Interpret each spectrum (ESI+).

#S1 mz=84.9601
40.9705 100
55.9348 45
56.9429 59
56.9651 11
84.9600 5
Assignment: Reads as inorganic or metal-containing ion.

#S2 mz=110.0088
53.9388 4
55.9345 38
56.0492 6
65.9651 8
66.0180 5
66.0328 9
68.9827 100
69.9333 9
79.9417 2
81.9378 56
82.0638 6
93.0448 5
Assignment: Reads as inorganic or metal-containing ion.

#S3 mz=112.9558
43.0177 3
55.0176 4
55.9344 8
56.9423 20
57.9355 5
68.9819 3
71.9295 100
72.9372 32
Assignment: Reads as inorganic or metal-containing ion.

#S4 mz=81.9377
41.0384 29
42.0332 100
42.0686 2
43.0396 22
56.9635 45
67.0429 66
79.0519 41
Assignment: Unknown.

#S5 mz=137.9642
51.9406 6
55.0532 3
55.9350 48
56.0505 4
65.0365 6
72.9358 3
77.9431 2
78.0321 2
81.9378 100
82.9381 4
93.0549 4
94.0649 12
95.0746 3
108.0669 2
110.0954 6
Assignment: Reads as inorganic or metal-containing ion.

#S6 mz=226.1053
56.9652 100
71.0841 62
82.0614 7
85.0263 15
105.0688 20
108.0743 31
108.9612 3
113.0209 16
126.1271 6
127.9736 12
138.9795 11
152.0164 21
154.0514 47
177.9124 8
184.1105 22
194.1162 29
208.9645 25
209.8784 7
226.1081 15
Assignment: Ion formula probably C9H17NNaO4+. This spectrum alone may not be enough to confirm it.

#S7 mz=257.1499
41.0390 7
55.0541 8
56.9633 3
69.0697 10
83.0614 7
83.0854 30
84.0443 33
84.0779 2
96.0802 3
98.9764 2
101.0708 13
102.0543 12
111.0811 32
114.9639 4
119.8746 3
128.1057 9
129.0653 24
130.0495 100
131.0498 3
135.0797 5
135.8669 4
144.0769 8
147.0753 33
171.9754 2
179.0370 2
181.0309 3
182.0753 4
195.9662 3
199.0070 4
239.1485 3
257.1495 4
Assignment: Likely formula C12H20N2O4 ([M+H]+, ion C12H21N2O4+). Likely class: Carboxylic acids and derivatives.
Structure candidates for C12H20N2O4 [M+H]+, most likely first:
- N(2)-[(2E)-3-methylhex-2-enoyl]-glutamine, CCCC(C)=CC(=O)NC(CCC(N)=O)C(=O)O: 0.17
- 5-amino-2-(hept-2-enoylamino)-5-oxopentanoic acid, CCCCC=CC(=O)NC(CCC(N)=O)C(=O)O (in silico): 0.06
- not listed: 0.77
Fragment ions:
- 41.0390 = C3H5+
- 55.0541 = C4H7+
- 69.0697 = C5H9+
- 83.0854 = C6H11+
- 84.0443 = C4H6NO+
- 101.0708 = C4H9N2O+
- 102.0543 = C4H8NO2+
- 111.0811 = C7H11O+
- 129.0653 = C5H9N2O2+
- 130.0495 = C5H8NO3+
- 135.0797 = C9H11O+
- 147.0753 = C5H11N2O3+
- 257.1495 = C12H21N2O4+ precursor

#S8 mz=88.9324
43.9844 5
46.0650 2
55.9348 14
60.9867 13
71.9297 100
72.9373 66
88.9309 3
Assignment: Reads as inorganic or metal-containing ion.

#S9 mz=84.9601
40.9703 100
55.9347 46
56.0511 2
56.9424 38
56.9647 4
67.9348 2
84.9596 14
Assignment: Reads as inorganic or metal-containing ion.

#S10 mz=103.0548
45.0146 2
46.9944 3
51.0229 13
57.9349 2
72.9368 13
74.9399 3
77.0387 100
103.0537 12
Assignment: Ion formula probably C8H7+.
Fragment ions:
- 51.0229 = C4H3+ loss of C4H4
- 77.0387 = C6H5+ loss of C2H2
- 103.0537 = C8H7+ precursor

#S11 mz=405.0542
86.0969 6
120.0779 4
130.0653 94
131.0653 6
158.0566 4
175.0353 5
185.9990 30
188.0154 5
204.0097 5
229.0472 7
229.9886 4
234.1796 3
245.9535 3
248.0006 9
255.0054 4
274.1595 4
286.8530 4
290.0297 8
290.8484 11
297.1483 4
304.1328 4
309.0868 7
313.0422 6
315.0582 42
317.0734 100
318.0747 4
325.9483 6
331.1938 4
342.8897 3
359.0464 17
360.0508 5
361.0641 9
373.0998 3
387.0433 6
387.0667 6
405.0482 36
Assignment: Mass differences fit CH2O2 to 359.0464. Candidate ion formulas, none certain: C13H17N4O7S2+, score 0.56. The first would be C13H16N4O7S2 as [M+H]+. Under C13H17N4O7S2+: fragment formulas: 387.0433 C13H15N4O6S2+, 361.0641 C12H17N4O5S2+, 359.0464 C12H15N4O5S2+, 317.0734 C11H17N4O3S2+, 315.0582 C11H15N4O3S2+, 313.0422 C11H13N4O3S2+, 130.0653 C9H8N+, 86.0969 C5H12N+.

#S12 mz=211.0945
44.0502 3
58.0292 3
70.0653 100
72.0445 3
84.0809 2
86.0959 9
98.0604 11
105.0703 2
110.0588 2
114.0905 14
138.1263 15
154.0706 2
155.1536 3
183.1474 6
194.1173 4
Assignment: Fragments with one fitting formula: 70.0653 C4H8N+. Often a marker: 70.0653 (proline immonium); isomers are possible.

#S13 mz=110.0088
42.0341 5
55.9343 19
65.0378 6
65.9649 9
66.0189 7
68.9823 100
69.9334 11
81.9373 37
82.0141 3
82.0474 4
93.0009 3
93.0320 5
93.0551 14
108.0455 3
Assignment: Reads as inorganic or metal-containing ion.

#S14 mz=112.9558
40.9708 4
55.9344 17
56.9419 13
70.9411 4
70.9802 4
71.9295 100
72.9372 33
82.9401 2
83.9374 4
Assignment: Reads as inorganic or metal-containing ion.

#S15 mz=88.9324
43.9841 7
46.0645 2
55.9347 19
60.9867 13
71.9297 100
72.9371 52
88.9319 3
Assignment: Reads as inorganic or metal-containing ion.

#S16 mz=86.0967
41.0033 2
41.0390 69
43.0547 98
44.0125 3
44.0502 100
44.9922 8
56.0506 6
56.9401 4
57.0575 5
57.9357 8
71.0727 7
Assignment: Likely formula C5H11N ([M+H]+, ion C5H12N+).
Structure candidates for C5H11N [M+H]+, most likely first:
- 1-propylaziridine, CCCN1CC1: 0.05
- 3-methylbutan-1-imine, CC(C)CC=N: 0.05
- pentan-2-imine, CCCC(C)=N: 0.04
- not listed: 0.86
Fragment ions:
- 41.0390 = C3H5+ loss of C2H7N
- 43.0547 = C3H7+ loss of C2H5N
- 44.0502 = C2H6N+ loss of C3H6

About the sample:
Sample origin: Homo sapiens
Instrument: 6545 Q-TOF LC/MS
Dose: 20 uL injection
Dataset: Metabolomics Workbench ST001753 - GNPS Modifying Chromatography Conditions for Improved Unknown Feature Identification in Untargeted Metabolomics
